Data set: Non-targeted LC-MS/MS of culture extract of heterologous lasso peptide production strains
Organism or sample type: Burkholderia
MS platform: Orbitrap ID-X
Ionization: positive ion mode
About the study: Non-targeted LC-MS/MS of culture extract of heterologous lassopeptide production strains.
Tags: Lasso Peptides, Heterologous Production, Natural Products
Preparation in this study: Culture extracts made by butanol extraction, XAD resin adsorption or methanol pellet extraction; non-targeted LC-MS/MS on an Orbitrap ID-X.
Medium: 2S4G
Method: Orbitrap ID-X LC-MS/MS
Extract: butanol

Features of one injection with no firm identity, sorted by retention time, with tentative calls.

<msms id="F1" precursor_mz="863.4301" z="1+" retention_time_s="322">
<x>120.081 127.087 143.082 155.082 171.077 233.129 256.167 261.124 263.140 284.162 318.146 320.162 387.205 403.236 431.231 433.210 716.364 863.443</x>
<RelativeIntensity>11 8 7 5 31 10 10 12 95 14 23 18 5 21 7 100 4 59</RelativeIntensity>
<annotation>"C8H10N+" "C6H11N2O+" "C6H11N2O2+" "C7H11N2O2+" "C7H11N2O3+" "C13H17N2O2+" "C12H22N3O3+" "C14H17N2O3+" "C14H19N2O3+" "" "C17H16N7+" "" "C21H23N8+" "C22H27N8+" "" "C22H25N8O2+" "" ""</annotation>
</msms>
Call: C43H59N8O11+; most likely C43H58N8O11 as [M+H]+. No structure assigned. This scan alone may not settle the call. Estimated probability 0.83.

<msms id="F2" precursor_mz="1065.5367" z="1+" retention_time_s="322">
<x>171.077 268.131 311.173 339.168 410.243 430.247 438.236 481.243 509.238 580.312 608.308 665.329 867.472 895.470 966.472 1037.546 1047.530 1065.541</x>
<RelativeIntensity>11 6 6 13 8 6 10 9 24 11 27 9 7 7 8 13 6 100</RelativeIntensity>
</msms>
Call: By mass alone: 171.077 C7H11N2O3+.

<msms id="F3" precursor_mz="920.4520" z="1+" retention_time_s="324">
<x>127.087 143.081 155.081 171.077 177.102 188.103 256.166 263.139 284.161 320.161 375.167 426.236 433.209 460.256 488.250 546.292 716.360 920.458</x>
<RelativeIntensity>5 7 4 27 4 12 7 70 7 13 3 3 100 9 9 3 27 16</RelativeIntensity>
<annotation>"C6H11N2O+" "C6H11N2O2+" "" "C7H11N2O3+" "" "C7H14N3O3+" "C12H22N3O3+" "C14H19N2O3+" "" "" "" "" "" "" "" "" "" "C45H62N9O12+ (precursor)"</annotation>
</msms>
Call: C45H62N9O12+; most likely C45H61N9O12 as [M+H]+. No structure assigned. Estimated probability 0.71.

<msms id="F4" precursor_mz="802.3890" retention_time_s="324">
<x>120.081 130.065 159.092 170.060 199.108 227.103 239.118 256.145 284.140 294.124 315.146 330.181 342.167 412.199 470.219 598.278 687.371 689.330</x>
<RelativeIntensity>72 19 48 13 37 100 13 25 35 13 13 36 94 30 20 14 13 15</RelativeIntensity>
<annotation>"C8H10N+" "C9H8N+" "C10H11N2+" "C11H8NO+" "C9H15N2O3+" "C10H15N2O4+" "C15H15N2O+" "C15H18N3O+" "C16H18N3O2+" "C17H16N3O2+" "" "C18H24N3O3+" "" "" "" "" "" "C36H45N6O8+"</annotation>
</msms>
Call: C40H52N9O9+; most likely C40H51N9O9 as [M+H]+. No structure assigned. Likely class: Polypeptides. This scan alone may not settle the call. Estimated probability 0.87.
Chance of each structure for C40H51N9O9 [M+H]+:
CC(C)C(NC(=O)C(CCC(N)=O)NC(=O)C(Cc1c[nH]c2ccccc12)NC(=O)C1CCCN1C(=O)C(N)Cc1c[nH]c2ccccc12)C(=O)NC(CO)C(=O)O (in silico): 14%
something else: 86%

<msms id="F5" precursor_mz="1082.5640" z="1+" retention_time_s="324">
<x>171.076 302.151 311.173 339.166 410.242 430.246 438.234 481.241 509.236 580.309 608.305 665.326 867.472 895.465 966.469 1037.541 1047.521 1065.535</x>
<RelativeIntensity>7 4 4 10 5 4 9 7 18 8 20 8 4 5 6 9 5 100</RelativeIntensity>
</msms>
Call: Best ion formula, uncertain: C55H76N11O12+. Another ion of the same compound would help confirm this.

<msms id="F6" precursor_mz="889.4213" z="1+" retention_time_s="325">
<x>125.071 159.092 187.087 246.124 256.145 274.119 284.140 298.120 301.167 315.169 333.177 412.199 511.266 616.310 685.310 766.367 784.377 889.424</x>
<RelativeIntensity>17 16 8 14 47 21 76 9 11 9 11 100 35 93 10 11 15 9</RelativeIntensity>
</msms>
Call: By mass alone: 159.092 C10H11N2+, 125.071 C6H9N2O+.

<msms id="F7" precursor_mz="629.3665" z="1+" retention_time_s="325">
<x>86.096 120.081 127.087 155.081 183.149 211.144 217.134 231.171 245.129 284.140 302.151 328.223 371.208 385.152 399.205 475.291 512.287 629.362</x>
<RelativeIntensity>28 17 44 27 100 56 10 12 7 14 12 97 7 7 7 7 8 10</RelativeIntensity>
<annotation>"C5H12N+" "C8H10N+" "C6H11N2O+" "C7H11N2O2+" "C10H19N2O+" "C11H19N2O2+" "C13H17N2O+" "C11H23N2O3+" "C14H17N2O2+" "C16H18N3O2+" "C16H20N3O3+" "C16H30N3O4+" "" "C19H21N4O5+" "" "C25H39N4O5+" "C27H38N5O5+" "C32H49N6O7+ (precursor)"</annotation>
</msms>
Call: Tentatively CCC(C)C(NC(=O)C1CCCN1C(=O)C(Cc1ccccc1)NC(=O)C1CCCN1C(=O)CN)C(=O)NC(C(=O)O)C(C)C or a related isomer (C32H48N6O7, [M+H]+). Likely class: Polypeptides. Estimated probability 0.52.
Chance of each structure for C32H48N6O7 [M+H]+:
CCC(C)C(NC(=O)C1CCCN1C(=O)C(Cc1ccccc1)NC(=O)C1CCCN1C(=O)CN)C(=O)NC(C(=O)O)C(C)C: 42%
CC(C)CC(NC(=O)C1CCCN1C(=O)C(Cc1ccccc1)NC(=O)C1CCCN1C(=O)CN)C(=O)NC(C(=O)O)C(C)C (in silico): 7%
something else: 51%

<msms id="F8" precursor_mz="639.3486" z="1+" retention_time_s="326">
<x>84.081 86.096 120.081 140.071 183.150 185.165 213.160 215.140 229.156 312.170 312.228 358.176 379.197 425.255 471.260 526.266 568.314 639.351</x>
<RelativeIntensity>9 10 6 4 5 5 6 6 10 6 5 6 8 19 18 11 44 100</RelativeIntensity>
<annotation>"C5H10N+" "C5H12N+" "C8H10N+" "C7H10NO2+" "C10H19N2O+" "C10H21N2O+" "C11H21N2O2+" "C10H19N2O3+" "" "" "C16H30N3O3+" "C19H24N3O4+" "" "" "" "" "C30H42N5O6+ (CH6NNaO lost)" "C31H48N6NaO7+ (precursor)"</annotation>
</msms>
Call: C31H48N6NaO7+; most likely C31H48N6O7 as [M+Na]+. No structure assigned. Likely class: Polypeptides. Another ion of the same compound would help confirm this. Estimated probability 0.89.

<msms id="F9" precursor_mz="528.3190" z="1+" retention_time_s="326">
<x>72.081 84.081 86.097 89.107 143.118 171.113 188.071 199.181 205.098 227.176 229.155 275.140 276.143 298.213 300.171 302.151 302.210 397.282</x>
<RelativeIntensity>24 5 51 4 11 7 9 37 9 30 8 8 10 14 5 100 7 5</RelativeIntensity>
<annotation>"C4H10N+" "C5H10N+" "C5H12N+" "C4H13N2+" "C7H15N2O+" "C8H15N2O2+" "C11H10NO2+" "C11H23N2O+" "C11H13N2O2+" "C12H23N2O2+" "C11H21N2O3+" "C15H19N2O3+" "" "C15H28N3O3+" "C17H22N3O2+" "C16H20N3O3+" "" ""</annotation>
</msms>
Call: C28H42N5O5+; most likely C28H41N5O5 as [M+H]+. No structure assigned. Estimated probability 0.71.

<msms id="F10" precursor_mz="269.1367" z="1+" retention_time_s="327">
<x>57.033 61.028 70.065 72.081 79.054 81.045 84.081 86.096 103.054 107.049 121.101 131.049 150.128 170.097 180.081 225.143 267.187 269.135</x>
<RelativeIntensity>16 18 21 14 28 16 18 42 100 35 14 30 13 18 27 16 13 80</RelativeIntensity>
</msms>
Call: By mass alone: 170.097 C12H12N+, 150.128 C10H16N+, 121.101 C9H13+, 107.049 C7H7O+, 103.054 C8H7+, 86.096 C5H12N+, 84.081 C5H10N+, 81.045 C4H5N2+, 79.054 C6H7+, 72.081 C4H10N+, 70.065 C4H8N+, 61.028 C2H5O2+, 57.033 C3H5O+.

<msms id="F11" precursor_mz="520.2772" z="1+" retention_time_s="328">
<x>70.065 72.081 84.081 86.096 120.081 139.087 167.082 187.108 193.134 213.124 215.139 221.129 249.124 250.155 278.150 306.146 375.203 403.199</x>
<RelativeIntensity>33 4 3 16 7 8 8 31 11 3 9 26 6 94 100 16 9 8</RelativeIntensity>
<annotation>"C4H8N+" "" "" "C5H12N+" "C8H10N+" "C7H11N2O+" "C8H11N2O2+" "C8H15N2O3+" "C11H17N2O+" "" "C10H19N2O3+" "C12H17N2O2+" "C13H17N2O3+" "C13H20N3O2+" "C14H20N3O3+" "" "C19H27N4O4+" "C20H27N4O5+"</annotation>
</msms>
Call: Best ion formula, uncertain: C25H38N5O7+. Estimated probability 0.68.

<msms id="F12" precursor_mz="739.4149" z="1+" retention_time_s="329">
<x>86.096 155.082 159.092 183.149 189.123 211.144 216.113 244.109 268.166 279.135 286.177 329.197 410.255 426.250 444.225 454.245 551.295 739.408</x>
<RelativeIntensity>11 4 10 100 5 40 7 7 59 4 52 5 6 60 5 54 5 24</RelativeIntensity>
<annotation>"C5H12N+" "C7H11N2O2+" "C10H11N2+" "C10H19N2O+" "C8H17N2O3+" "C11H19N2O2+" "C12H14N3O+" "C13H14N3O2+" "C13H22N3O3+" "" "" "C18H25N4O2+" "" "" "C22H30N5O5+" "" "" "C37H55N8O8+ (precursor)"</annotation>
</msms>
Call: Best ion formula, uncertain: C37H55N8O8+. Estimated probability 0.80.

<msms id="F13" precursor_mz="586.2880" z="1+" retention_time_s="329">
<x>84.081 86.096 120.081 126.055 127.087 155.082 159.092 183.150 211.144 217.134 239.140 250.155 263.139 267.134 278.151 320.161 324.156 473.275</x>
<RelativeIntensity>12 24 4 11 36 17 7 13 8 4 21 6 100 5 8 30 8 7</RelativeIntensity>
<annotation>"C5H10N+" "C5H12N+" "" "C6H8NO2+" "C6H11N2O+" "C7H11N2O2+" "C10H11N2+" "C10H19N2O+" "C11H19N2O2+" "C13H17N2O+" "C12H19N2O3+" "C13H20N3O2+" "C14H19N2O3+" "C13H19N2O4+" "C14H20N3O3+" "C16H22N3O4+" "C15H22N3O5+" "C25H37N4O5+"</annotation>
</msms>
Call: C29H40N5O8+; most likely C29H39N5O8 as [M+H]+. No structure assigned. Estimated probability 0.78.

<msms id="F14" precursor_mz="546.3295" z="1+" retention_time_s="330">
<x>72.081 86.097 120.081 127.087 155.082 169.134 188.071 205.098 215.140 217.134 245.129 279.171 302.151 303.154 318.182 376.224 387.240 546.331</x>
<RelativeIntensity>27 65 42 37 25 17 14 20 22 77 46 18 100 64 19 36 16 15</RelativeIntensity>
<annotation>"C4H10N+" "C5H12N+" "C8H10N+" "C6H11N2O+" "C7H11N2O2+" "C9H17N2O+" "C11H10NO2+" "C11H13N2O2+" "C10H19N2O3+" "C13H17N2O+" "C14H17N2O2+" "C15H23N2O3+" "C16H20N3O3+" "C11H21N5O5+•" "C17H24N3O3+" "C20H30N3O4+" "" "C28H44N5O6+ (precursor)"</annotation>
</msms>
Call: Best ion formula, uncertain: C28H44N5O6+. Estimated probability 0.84.

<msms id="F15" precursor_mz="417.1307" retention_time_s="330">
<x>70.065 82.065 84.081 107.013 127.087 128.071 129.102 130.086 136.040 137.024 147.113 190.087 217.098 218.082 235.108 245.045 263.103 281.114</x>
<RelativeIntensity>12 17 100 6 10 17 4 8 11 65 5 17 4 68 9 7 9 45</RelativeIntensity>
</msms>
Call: By mass alone: 130.086 C6H12NO2+, 128.071 C6H10NO2+, 127.087 C6H11N2O+, 84.081 C5H10N+, 82.065 C5H8N+, 70.065 C4H8N+. Formula candidates: C21H25N2O3S2+ (96% of fragment height); C20H21N2O8+ (100% of fragment height).

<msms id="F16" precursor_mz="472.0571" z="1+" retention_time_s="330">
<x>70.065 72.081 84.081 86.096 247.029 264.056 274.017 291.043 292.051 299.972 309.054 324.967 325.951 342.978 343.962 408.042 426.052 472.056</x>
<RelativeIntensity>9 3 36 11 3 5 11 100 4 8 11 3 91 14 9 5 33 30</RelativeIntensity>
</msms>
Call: Neutral losses: CH2O2 to 426.052. By mass alone: 86.096 C5H12N+, 84.081 C5H10N+, 70.065 C4H8N+.

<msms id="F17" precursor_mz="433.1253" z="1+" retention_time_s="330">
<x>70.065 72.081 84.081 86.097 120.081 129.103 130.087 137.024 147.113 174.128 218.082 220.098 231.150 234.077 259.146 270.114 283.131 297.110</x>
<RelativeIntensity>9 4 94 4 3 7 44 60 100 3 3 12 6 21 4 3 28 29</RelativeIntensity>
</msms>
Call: By mass alone: 147.113 C6H15N2O2+, 130.087 C6H12NO2+, 129.103 C6H13N2O+, 84.081 C5H10N+, 70.065 C4H8N+.

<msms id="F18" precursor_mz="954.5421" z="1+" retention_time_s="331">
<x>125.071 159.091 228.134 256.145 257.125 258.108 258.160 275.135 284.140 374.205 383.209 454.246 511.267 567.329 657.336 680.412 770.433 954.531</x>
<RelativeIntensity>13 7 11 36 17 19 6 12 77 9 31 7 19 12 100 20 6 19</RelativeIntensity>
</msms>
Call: By mass alone: 159.091 C10H11N2+, 125.071 C6H9N2O+.

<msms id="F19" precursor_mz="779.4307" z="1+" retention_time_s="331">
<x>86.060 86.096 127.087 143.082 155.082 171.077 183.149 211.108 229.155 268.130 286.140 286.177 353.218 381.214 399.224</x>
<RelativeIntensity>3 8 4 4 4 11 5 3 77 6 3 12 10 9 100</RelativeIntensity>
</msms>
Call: By mass alone: 171.077 C7H11N2O3+, 86.096 C5H12N+.

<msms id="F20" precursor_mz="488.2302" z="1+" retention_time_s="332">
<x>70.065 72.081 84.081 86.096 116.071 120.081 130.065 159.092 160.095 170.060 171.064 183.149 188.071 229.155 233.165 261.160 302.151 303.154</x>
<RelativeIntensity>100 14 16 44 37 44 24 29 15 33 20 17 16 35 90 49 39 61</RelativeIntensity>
<annotation>"C4H8N+" "C4H10N+" "C5H10N+" "C5H12N+" "C5H10NO2+" "C8H10N+" "C9H8N+" "C10H11N2+" "" "C11H8NO+" "C6H9N3O3+•" "C10H19N2O+" "C11H10NO2+" "C11H21N2O3+" "C14H21N2O+" "C15H21N2O2+" "C16H20N3O3+" ""</annotation>
</msms>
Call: Tentatively NC(Cc1c[nH]c2ccccc12)C(=O)N1CCCC1C(=O)NC(Cc1c[nH]c2ccccc12)C(=O)O or a related isomer (C27H29N5O4, [M+H]+). Estimated probability 0.70.
Chance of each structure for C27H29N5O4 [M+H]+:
NC(Cc1c[nH]c2ccccc12)C(=O)N1CCCC1C(=O)NC(Cc1c[nH]c2ccccc12)C(=O)O: 70%
something else: 30%

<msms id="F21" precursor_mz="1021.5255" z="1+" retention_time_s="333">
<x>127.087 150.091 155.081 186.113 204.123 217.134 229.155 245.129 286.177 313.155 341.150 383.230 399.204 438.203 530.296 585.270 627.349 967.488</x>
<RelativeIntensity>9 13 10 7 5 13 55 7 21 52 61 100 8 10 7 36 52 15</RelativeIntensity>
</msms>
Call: By mass alone: 155.081 C7H11N2O2+, 150.091 C9H12NO+, 127.087 C6H11N2O+.

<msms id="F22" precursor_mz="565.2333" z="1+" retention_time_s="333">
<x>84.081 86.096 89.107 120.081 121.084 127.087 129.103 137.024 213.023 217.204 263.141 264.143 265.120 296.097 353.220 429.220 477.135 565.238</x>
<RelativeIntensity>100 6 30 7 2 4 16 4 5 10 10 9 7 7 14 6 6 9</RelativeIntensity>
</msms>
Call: By mass alone: 129.103 C6H13N2O+, 120.081 C8H10N+, 89.107 C4H13N2+, 86.096 C5H12N+, 84.081 C5H10N+.

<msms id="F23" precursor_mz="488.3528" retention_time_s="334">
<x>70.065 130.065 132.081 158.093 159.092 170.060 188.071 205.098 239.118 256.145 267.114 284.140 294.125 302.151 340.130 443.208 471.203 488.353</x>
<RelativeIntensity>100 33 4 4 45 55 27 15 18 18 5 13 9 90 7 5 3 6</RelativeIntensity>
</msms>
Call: By mass alone: 159.092 C10H11N2+, 130.065 C9H8N+, 70.065 C4H8N+.

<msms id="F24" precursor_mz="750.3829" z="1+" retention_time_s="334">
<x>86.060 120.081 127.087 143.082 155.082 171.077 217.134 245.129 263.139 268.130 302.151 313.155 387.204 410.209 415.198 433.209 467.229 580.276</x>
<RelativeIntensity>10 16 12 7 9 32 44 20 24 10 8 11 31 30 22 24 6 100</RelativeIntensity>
<annotation>"C4H8NO+" "C8H10N+" "C6H11N2O+" "C6H11N2O2+" "C7H11N2O2+" "C7H11N2O3+" "C13H17N2O+" "C14H17N2O2+" "C14H19N2O3+" "" "C16H20N3O3+" "C18H21N2O3+" "C20H27N4O4+" "" "C21H27N4O5+" "C21H29N4O6+" "" "C30H38N5O7+"</annotation>
</msms>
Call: Best ion formula, uncertain: C38H52N7O9+. Estimated probability 0.83.

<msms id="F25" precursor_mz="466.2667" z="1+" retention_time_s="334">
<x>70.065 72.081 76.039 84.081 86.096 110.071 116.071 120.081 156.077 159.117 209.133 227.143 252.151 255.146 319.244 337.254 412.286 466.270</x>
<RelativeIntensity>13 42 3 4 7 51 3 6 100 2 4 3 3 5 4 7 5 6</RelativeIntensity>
<annotation>"C4H8N+" "C4H10N+" "" "" "C5H12N+" "C5H8N3+" "" "C8H10N+" "C6H10N3O2+" "" "" "" "" "C11H19N4O3+" "" "" "" "C22H36N5O6+ (precursor)"</annotation>
</msms>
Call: C22H36N5O6+; most likely C22H35N5O6 as [M+H]+. No structure assigned. Estimated probability 0.81.
